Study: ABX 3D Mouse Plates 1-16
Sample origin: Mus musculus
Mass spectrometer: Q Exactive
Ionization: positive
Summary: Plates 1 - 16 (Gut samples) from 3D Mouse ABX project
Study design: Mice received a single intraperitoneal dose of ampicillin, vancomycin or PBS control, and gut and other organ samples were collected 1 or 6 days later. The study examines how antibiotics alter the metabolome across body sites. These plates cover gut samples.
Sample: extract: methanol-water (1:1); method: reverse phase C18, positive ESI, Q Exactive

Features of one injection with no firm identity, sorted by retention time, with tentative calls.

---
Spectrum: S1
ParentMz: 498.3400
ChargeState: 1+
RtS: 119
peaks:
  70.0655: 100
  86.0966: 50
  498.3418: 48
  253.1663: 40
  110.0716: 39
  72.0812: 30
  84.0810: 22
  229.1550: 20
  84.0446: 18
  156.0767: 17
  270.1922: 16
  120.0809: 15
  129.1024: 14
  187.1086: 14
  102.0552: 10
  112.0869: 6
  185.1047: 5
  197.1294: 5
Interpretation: Ion C23H44N7O5+, likely [M+H]+ of C23H43N7O5; structure open.
Peak assignments: 498.3418: C23H44N7O5+ (precursor); 270.1922: C12H24N5O2+; 253.1663: C12H21N4O2+; 229.1550: C11H21N2O3+; 197.1294: C10H17N2O2+; 187.1086: C8H15N2O3+; 156.0767: C6H10N3O2+; 120.0809: C8H10N+; 112.0869: C5H10N3+; 110.0716: C5H8N3+; 102.0552: C4H8NO2+; 86.0966: C5H12N+; 84.0810: C5H10N+; 84.0446: C4H6NO+; 72.0812: C4H10N+; 70.0655: C4H8N+
Possible structures for C23H43N7O5 [M+H]+ (probability): 4% CCC(C)C(NC(=O)C(N)CCCNC(=N)N)C(=O)NC(C(=O)N1CCCC1C(=O)O)C(C)CC (in silico); 3% CCC(C)C(NC(=O)C(N)CCCNC(=N)N)C(=O)NC(CC(C)C)C(=O)N1CCCC1C(=O)O (in silico); 3% CCC(C)C(NC(=O)C(CC(C)C)NC(=O)C(N)CCCNC(=N)N)C(=O)N1CCCC1C(=O)O (in silico); 90% other

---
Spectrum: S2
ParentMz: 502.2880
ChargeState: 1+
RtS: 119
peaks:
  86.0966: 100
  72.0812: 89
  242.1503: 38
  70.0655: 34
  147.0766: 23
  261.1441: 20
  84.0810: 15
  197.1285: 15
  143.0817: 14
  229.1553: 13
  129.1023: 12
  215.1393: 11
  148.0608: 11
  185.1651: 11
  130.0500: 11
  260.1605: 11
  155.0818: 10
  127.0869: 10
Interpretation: Ion formula probably C22H40N5O8+.
Peak assignments: 261.1441: C11H21N2O5+; 260.1605: C11H22N3O4+; 242.1503: C11H20N3O3+; 229.1553: C11H21N2O3+; 215.1393: C10H19N2O3+; 197.1285: C10H17N2O2+; 185.1651: C10H21N2O+; 155.0818: C7H11N2O2+; 148.0608: C5H10NO4+; 147.0766: C5H11N2O3+; 143.0817: C6H11N2O2+; 130.0500: C5H8NO3+; 127.0869: C6H11N2O+; 86.0966: C5H12N+; 84.0810: C5H10N+; 72.0812: C4H10N+; 70.0655: C4H8N+

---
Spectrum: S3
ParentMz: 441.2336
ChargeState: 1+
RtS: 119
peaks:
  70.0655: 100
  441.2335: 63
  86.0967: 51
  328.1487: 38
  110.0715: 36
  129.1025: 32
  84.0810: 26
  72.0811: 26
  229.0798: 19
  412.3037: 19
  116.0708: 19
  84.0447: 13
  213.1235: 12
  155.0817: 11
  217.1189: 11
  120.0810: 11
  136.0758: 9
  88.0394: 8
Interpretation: Ion formula probably C18H34N4NaO7+.
Peak assignments: 441.2335: C18H34N4NaO7+ (precursor); 328.1487: C12H23N3NaO6+; 229.0798: C7H14N2NaO5+; 217.1189: C9H17N2O4+; 213.1235: C10H17N2O3+; 155.0817: C7H11N2O2+; 136.0758: C8H10NO+; 120.0810: C8H10N+; 116.0708: C5H10NO2+; 110.0715: C5H8N3+; 88.0394: C3H6NO2+; 86.0967: C5H12N+; 84.0810: C5H10N+; 84.0447: C4H6NO+; 72.0811: C4H10N+; 70.0655: C4H8N+

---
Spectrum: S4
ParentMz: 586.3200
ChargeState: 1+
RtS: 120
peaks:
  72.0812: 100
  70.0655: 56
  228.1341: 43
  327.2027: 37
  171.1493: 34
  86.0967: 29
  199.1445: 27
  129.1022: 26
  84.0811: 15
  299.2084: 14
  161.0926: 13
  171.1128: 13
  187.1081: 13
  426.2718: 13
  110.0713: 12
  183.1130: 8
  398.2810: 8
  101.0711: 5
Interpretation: Ion C25H44N7O9+, likely [M+H]+ of C25H43N7O9; structure open. This scan alone may not settle the call.
Peak assignments: 299.2084: C14H27N4O3+; 228.1341: C10H18N3O3+; 199.1445: C10H19N2O2+; 187.1081: C8H15N2O3+; 183.1130: C9H15N2O2+; 171.1493: C9H19N2O+; 171.1128: C8H15N2O2+; 161.0926: C6H13N2O3+; 110.0713: C5H8N3+; 101.0711: C4H9N2O+; 86.0967: C5H12N+; 84.0811: C5H10N+; 72.0812: C4H10N+; 70.0655: C4H8N+

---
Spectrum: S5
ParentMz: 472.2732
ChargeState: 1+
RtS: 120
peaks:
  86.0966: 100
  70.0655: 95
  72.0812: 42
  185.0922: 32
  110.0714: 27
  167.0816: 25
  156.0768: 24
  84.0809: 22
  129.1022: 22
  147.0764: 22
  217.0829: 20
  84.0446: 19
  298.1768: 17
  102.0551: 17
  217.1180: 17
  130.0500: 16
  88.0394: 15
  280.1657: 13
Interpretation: By mass alone: 167.0816 C8H11N2O2+, 156.0768 C6H10N3O2+, 147.0764 C5H11N2O3+, 130.0500 C5H8NO3+, 110.0714 C5H8N3+, 102.0551 C4H8NO2+, 88.0394 C3H6NO2+, 86.0966 C5H12N+, 84.0809 C5H10N+, 84.0446 C4H6NO+, 72.0812 C4H10N+, 70.0655 C4H8N+. Commonly read as 110.0714 (histidine immonium), 86.0966 (leucine or isoleucine immonium), 84.0809 (lysine or pipecolate immonium), though other structures fit.

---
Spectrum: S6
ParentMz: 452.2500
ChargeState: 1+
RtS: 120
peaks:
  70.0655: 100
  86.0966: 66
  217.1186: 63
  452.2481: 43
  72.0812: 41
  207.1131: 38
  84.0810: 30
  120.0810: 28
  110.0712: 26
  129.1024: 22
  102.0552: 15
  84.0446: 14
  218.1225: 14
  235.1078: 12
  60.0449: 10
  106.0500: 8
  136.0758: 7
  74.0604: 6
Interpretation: Ion formula probably C19H35N5NaO6+. Another ion of the same compound would help confirm this.
Peak assignments: 452.2481: C19H35N5NaO6+ (precursor); 235.1078: C12H15N2O3+; 217.1186: C9H17N2O4+; 207.1131: C11H15N2O2+; 136.0758: C8H10NO+; 120.0810: C8H10N+; 110.0712: C5H8N3+; 106.0500: C3H8NO3+; 102.0552: C4H8NO2+; 86.0966: C5H12N+; 84.0810: C5H10N+; 84.0446: C4H6NO+; 74.0604: C3H8NO+; 72.0812: C4H10N+; 70.0655: C4H8N+; 60.0449: C2H6NO+

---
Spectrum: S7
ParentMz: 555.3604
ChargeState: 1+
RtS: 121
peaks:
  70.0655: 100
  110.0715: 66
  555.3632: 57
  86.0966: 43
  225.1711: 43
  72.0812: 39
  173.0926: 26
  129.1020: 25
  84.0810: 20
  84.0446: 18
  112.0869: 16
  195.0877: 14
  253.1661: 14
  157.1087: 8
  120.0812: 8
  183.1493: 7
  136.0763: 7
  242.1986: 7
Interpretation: Ion C25H47N8O6+, likely [M+H]+ of C25H46N8O6; structure open.
Peak assignments: 555.3632: C25H47N8O6+ (precursor); 253.1661: C12H21N4O2+; 242.1986: C11H24N5O+; 225.1711: C11H21N4O+; 195.0877: C8H11N4O2+; 183.1493: C10H19N2O+; 173.0926: C7H13N2O3+; 157.1087: C6H13N4O+; 136.0763: C8H10NO+; 120.0812: C8H10N+; 112.0869: C5H10N3+; 110.0715: C5H8N3+; 86.0966: C5H12N+; 84.0810: C5H10N+; 84.0446: C4H6NO+; 72.0812: C4H10N+; 70.0655: C4H8N+

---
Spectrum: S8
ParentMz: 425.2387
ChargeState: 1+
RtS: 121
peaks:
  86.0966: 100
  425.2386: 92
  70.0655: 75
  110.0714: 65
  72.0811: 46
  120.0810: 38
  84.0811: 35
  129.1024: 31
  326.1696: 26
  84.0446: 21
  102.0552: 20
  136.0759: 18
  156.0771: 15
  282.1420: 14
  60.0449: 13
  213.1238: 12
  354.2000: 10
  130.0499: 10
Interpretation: Ion formula probably C18H34N4NaO6+. This scan alone may not settle the call.
Peak assignments: 425.2386: C18H34N4NaO6+ (precursor); 354.2000: C15H29N3NaO5+ (loss of C3H5NO); 326.1696: C13H25N3NaO5+ (loss of C5H9NO); 282.1420: C11H21N3NaO4+; 213.1238: C10H17N2O3+; 156.0771: C6H10N3O2+; 136.0759: C8H10NO+; 130.0499: C5H8NO3+; 120.0810: C8H10N+; 110.0714: C5H8N3+; 102.0552: C4H8NO2+; 86.0966: C5H12N+; 84.0811: C5H10N+; 84.0446: C4H6NO+; 72.0811: C4H10N+; 70.0655: C4H8N+; 60.0449: C2H6NO+

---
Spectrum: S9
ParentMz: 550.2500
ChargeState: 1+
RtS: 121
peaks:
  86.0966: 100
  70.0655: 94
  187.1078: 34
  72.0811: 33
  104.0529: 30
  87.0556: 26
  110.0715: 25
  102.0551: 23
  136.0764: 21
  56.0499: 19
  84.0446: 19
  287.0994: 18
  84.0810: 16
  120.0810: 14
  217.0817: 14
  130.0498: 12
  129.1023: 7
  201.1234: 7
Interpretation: Ion formula probably C25H36N5O9+. Another ion of the same compound would help confirm this.
Peak assignments: 287.0994: C10H15N4O6+; 217.0817: C8H13N2O5+; 201.1234: C9H17N2O3+; 187.1078: C8H15N2O3+; 136.0764: C8H10NO+; 130.0498: C5H8NO3+; 120.0810: C8H10N+; 110.0715: C5H8N3+; 102.0551: C4H8NO2+; 87.0556: C3H7N2O+; 86.0966: C5H12N+; 84.0810: C5H10N+; 84.0446: C4H6NO+; 72.0811: C4H10N+; 70.0655: C4H8N+; 56.0499: C3H6N+

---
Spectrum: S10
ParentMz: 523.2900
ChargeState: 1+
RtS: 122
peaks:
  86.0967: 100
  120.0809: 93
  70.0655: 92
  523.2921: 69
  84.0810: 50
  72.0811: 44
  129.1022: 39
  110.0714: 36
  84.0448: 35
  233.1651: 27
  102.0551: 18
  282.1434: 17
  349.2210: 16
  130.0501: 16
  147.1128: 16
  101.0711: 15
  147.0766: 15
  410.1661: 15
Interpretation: By mass alone: 147.1128 C6H15N2O2+, 147.0766 C5H11N2O3+, 130.0501 C5H8NO3+, 120.0809 C8H10N+, 110.0714 C5H8N3+, 102.0551 C4H8NO2+, 101.0711 C4H9N2O+, 86.0967 C5H12N+, 84.0810 C5H10N+, 84.0448 C4H6NO+, 72.0811 C4H10N+, 70.0655 C4H8N+. Commonly read as 120.0809 (phenylalanine immonium), 110.0714 (histidine immonium), 86.0967 (leucine or isoleucine immonium), though other structures fit.

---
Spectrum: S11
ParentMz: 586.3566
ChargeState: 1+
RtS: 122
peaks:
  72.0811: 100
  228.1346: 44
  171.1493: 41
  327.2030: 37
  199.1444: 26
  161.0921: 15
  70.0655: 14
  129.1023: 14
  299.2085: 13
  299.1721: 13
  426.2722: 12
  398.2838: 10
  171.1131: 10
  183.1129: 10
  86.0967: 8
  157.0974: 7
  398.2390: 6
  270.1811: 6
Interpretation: Ion C26H48N7O8+, likely [M+H]+ of C26H47N7O8; structure open.
Peak assignments: 426.2722: C20H36N5O5+; 398.2390: C18H32N5O5+; 299.2085: C14H27N4O3+; 299.1721: C13H23N4O4+; 270.1811: C13H24N3O3+; 228.1346: C10H18N3O3+; 199.1444: C10H19N2O2+; 183.1129: C9H15N2O2+; 171.1493: C9H19N2O+; 171.1131: C8H15N2O2+; 161.0921: C6H13N2O3+; 157.0974: C7H13N2O2+; 86.0967: C5H12N+; 72.0811: C4H10N+; 70.0655: C4H8N+

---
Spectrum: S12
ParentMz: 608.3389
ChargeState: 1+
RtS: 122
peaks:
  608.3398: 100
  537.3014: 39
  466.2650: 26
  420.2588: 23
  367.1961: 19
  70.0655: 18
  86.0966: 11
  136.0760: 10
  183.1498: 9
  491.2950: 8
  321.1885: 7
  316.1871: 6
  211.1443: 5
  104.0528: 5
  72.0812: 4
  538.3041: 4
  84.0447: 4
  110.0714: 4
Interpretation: Ion formula probably C26H47N7NaO8+.
Peak assignments: 608.3398: C26H47N7NaO8+ (precursor); 537.3014: C23H42N6NaO7+ (loss of C3H5NO); 491.2950: C22H40N6NaO5+; 367.1961: C15H28N4NaO5+; 321.1885: C11H25N6O5+; 211.1443: C11H19N2O2+; 183.1498: C10H19N2O+; 136.0760: C8H10NO+; 110.0714: C5H8N3+; 86.0966: C5H12N+; 84.0447: C4H6NO+; 72.0812: C4H10N+; 70.0655: C4H8N+

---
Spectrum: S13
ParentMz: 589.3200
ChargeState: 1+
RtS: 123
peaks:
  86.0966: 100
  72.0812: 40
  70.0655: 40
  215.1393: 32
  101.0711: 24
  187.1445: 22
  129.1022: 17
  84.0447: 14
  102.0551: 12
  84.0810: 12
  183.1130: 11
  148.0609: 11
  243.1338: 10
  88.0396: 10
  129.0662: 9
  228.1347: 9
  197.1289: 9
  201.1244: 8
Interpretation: Ranked ion formulas (unconfirmed): C25H45N6O10+ 0.15. By mass alone: 148.0609 C5H10NO4+, 129.0662 C5H9N2O2+, 102.0551 C4H8NO2+, 101.0711 C4H9N2O+, 88.0396 C3H6NO2+, 86.0966 C5H12N+, 84.0810 C5H10N+, 84.0447 C4H6NO+, 72.0812 C4H10N+, 70.0655 C4H8N+. Commonly read as 86.0966 (leucine or isoleucine immonium), 70.0655 (proline immonium), though other structures fit.

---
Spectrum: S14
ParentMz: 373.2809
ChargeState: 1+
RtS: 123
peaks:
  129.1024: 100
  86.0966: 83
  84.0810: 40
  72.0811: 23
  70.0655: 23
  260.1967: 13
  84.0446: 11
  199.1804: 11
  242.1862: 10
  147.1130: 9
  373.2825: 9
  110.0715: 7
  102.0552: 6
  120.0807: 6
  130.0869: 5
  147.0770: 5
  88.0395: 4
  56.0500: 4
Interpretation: [M+H]+ of C18H36N4O4; a weak lead is Lys-Ile-Leu, CCC(C)C(NC(=O)C(N)CCCCN)C(=O)NC(CC(C)C)C(=O)O or something close to it. Class: Polypeptides.
Peak assignments: 373.2825: C18H37N4O4+ (precursor); 260.1967: C12H26N3O3+; 242.1862: C12H24N3O2+; 199.1804: C11H23N2O+; 147.1130: C6H15N2O2+; 147.0770: C5H11N2O3+; 130.0869: C6H12NO2+; 120.0807: C8H10N+; 110.0715: C5H8N3+; 102.0552: C4H8NO2+; 88.0395: C3H6NO2+; 86.0966: C5H12N+; 84.0810: C5H10N+; 84.0446: C4H6NO+; 72.0811: C4H10N+; 70.0655: C4H8N+; 56.0500: C3H6N+

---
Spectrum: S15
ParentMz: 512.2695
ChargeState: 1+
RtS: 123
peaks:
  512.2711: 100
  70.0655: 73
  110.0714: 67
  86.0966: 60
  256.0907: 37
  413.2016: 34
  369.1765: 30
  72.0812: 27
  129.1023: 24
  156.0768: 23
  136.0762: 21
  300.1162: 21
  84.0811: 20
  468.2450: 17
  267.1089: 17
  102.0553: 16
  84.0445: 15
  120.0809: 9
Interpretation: Ion formula probably C21H39N5NaO8+.
Peak assignments: 512.2711: C21H39N5NaO8+ (precursor); 413.2016: C16H30N4NaO7+ (loss of C5H9NO); 267.1089: C11H15N4O4+; 256.0907: C8H15N3NaO5+; 156.0768: C6H10N3O2+; 136.0762: C8H10NO+; 120.0809: C8H10N+; 110.0714: C5H8N3+; 102.0553: C4H8NO2+; 86.0966: C5H12N+; 84.0811: C5H10N+; 84.0445: C4H6NO+; 72.0812: C4H10N+; 70.0655: C4H8N+

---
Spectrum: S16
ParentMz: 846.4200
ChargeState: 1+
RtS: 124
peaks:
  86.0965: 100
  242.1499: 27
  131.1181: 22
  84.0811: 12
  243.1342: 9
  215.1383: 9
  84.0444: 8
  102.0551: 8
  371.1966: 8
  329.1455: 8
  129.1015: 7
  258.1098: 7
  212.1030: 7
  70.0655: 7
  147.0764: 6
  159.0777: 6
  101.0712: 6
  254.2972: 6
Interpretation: Ion formula probably C35H60N9O15+.
Peak assignments: 371.1966: C21H27N2O4+; 243.1342: C11H19N2O4+; 242.1499: C11H20N3O3+; 212.1030: C9H14N3O3+; 147.0764: C5H11N2O3+; 131.1181: C6H15N2O+; 102.0551: C4H8NO2+; 101.0712: C4H9N2O+; 86.0965: C5H12N+; 84.0811: C5H10N+; 84.0444: C4H6NO+; 70.0655: C4H8N+

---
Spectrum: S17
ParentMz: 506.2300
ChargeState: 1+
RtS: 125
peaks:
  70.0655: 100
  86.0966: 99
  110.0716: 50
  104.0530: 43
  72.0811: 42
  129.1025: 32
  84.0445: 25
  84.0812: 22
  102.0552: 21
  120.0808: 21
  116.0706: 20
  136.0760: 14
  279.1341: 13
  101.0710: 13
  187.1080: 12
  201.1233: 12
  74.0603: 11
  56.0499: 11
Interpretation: By mass alone: 136.0760 C8H10NO+, 120.0808 C8H10N+, 116.0706 C5H10NO2+, 110.0716 C5H8N3+, 102.0552 C4H8NO2+, 101.0710 C4H9N2O+, 86.0966 C5H12N+, 84.0812 C5H10N+, 84.0445 C4H6NO+, 74.0603 C3H8NO+, 72.0811 C4H10N+, 70.0655 C4H8N+, 56.0499 C3H6N+. Commonly read as 120.0808 (phenylalanine immonium), 110.0716 (histidine immonium), 86.0966 (leucine or isoleucine immonium), though other structures fit.

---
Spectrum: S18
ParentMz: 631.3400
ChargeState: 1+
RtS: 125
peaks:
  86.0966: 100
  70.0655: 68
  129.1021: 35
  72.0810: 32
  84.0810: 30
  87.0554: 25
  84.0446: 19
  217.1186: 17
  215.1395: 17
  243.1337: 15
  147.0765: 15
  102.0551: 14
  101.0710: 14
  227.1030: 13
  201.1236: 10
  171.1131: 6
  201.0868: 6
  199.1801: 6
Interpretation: Ion C26H47N8O10+, likely [M+H]+ of C26H46N8O10; structure open.
Peak assignments: 243.1337: C11H19N2O4+; 227.1030: C10H15N2O4+; 217.1186: C9H17N2O4+; 215.1395: C10H19N2O3+; 201.1236: C9H17N2O3+; 201.0868: C8H13N2O4+; 199.1801: C11H23N2O+; 171.1131: C8H15N2O2+; 147.0765: C5H11N2O3+; 102.0551: C4H8NO2+; 101.0710: C4H9N2O+; 87.0554: C3H7N2O+; 86.0966: C5H12N+; 84.0810: C5H10N+; 84.0446: C4H6NO+; 72.0810: C4H10N+; 70.0655: C4H8N+

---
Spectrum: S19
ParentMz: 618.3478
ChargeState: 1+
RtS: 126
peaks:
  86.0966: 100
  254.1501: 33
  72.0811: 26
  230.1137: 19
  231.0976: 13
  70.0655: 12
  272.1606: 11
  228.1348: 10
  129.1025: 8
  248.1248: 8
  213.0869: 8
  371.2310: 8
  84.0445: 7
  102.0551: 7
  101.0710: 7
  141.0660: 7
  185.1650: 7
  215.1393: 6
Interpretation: Ion formula probably C26H48N7O10+.
Peak assignments: 272.1606: C12H22N3O4+; 254.1501: C12H20N3O3+; 231.0976: C9H15N2O5+; 230.1137: C9H16N3O4+; 228.1348: C10H18N3O3+; 215.1393: C10H19N2O3+; 213.0869: C9H13N2O4+; 185.1650: C10H21N2O+; 141.0660: C6H9N2O2+; 102.0551: C4H8NO2+; 101.0710: C4H9N2O+; 86.0966: C5H12N+; 84.0445: C4H6NO+; 72.0811: C4H10N+; 70.0655: C4H8N+
Possible structures for C26H47N7O10 [M+H]+ (probability): 12% CC(C)CC(NC(=O)C(NC(=O)CN)C(C)O)C(=O)NC(C(=O)NC(CCC(N)=O)C(=O)NC(C(=O)O)C(C)O)C(C)C (in silico); 88% other

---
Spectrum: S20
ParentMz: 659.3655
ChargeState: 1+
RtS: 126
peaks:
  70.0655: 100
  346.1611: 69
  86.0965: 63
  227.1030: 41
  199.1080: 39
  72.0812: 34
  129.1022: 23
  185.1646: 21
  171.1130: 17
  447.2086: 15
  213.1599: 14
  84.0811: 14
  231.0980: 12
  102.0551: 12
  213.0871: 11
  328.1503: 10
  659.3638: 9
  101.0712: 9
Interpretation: Ranked ion formulas (unconfirmed): C34H51N4O9+ 0.09. By mass alone: 171.1130 C8H15N2O2+, 102.0551 C4H8NO2+, 101.0712 C4H9N2O+, 86.0965 C5H12N+, 84.0811 C5H10N+, 72.0812 C4H10N+, 70.0655 C4H8N+. Commonly read as 86.0965 (leucine or isoleucine immonium), 70.0655 (proline immonium), though other structures fit.

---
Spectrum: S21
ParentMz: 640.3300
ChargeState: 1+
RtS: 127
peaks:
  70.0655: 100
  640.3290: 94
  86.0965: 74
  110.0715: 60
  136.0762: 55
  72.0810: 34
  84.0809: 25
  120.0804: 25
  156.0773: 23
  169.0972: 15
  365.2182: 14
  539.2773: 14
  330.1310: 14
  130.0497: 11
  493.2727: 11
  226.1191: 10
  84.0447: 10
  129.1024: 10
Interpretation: Ion C28H46N7O10+, likely [M+H]+ of C28H45N7O10; structure open. This scan alone may not settle the call.
Peak assignments: 640.3290: C28H46N7O10+ (precursor); 226.1191: C10H16N3O3+; 169.0972: C8H13N2O2+; 156.0773: C6H10N3O2+; 136.0762: C8H10NO+; 130.0497: C5H8NO3+; 120.0804: C8H10N+; 110.0715: C5H8N3+; 86.0965: C5H12N+; 84.0809: C5H10N+; 84.0447: C4H6NO+; 72.0810: C4H10N+; 70.0655: C4H8N+

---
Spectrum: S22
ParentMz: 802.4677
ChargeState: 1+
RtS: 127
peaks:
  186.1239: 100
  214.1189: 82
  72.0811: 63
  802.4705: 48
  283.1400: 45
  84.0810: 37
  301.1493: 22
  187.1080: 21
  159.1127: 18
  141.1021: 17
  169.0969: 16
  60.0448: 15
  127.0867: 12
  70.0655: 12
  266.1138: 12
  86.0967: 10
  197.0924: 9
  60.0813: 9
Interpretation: By mass alone: 159.1127 C7H15N2O2+, 127.0867 C6H11N2O+, 86.0967 C5H12N+, 84.0810 C5H10N+, 72.0811 C4H10N+, 70.0655 C4H8N+, 60.0813 C3H10N+, 60.0448 C2H6NO+. Commonly read as 84.0810 (lysine or pipecolate immonium), though other structures fit.

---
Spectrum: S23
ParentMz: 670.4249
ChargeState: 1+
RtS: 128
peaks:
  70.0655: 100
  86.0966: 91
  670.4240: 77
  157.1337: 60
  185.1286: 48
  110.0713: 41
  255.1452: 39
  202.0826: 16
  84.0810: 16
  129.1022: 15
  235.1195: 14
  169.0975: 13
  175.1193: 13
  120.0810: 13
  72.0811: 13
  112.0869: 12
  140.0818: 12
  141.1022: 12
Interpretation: Ion C30H56N9O8+, likely [M+H]+ of C30H55N9O8; structure open.
Peak assignments: 670.4240: C30H56N9O8+ (precursor); 235.1195: C11H15N4O2+; 202.0826: C7H12N3O4+; 185.1286: C9H17N2O2+; 175.1193: C6H15N4O2+; 169.0975: C8H13N2O2+; 157.1337: C8H17N2O+; 141.1022: C7H13N2O+; 140.0818: C6H10N3O+; 120.0810: C8H10N+; 112.0869: C5H10N3+; 110.0713: C5H8N3+; 86.0966: C5H12N+; 84.0810: C5H10N+; 72.0811: C4H10N+; 70.0655: C4H8N+

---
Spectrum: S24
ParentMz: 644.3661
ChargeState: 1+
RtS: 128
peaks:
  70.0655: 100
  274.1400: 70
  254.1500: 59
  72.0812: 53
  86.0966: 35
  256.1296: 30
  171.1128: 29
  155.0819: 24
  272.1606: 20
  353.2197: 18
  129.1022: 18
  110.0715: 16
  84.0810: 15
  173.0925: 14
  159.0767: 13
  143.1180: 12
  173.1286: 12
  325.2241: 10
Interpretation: Ranked ion formulas (unconfirmed): C33H50N5O8+ 0.09. By mass alone: 173.1286 C8H17N2O2+, 173.0925 C7H13N2O3+, 171.1128 C8H15N2O2+, 159.0767 C6H11N2O3+, 155.0819 C7H11N2O2+, 143.1180 C7H15N2O+, 110.0715 C5H8N3+, 86.0966 C5H12N+, 84.0810 C5H10N+, 72.0812 C4H10N+, 70.0655 C4H8N+. Commonly read as 110.0715 (histidine immonium), 86.0966 (leucine or isoleucine immonium), 84.0810 (lysine or pipecolate immonium), though other structures fit.

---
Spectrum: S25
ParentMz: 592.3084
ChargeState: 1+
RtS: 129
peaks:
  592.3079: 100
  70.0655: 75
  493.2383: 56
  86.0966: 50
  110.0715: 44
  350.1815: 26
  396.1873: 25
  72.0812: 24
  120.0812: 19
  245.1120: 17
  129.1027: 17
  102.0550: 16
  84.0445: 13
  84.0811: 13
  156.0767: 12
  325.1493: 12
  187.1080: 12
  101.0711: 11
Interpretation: Ion C25H43N7NaO8+, likely [M+Na]+ of C25H43N7O8; structure open. Another ion of the same compound would help confirm this.
Peak assignments: 592.3079: C25H43N7NaO8+ (precursor); 493.2383: C20H34N6NaO7+ (loss of C5H9NO); 325.1493: C12H22N4NaO5+; 187.1080: C8H15N2O3+; 156.0767: C6H10N3O2+; 120.0812: C8H10N+; 110.0715: C5H8N3+; 102.0550: C4H8NO2+; 101.0711: C4H9N2O+; 86.0966: C5H12N+; 84.0811: C5H10N+; 84.0445: C4H6NO+; 72.0812: C4H10N+; 70.0655: C4H8N+
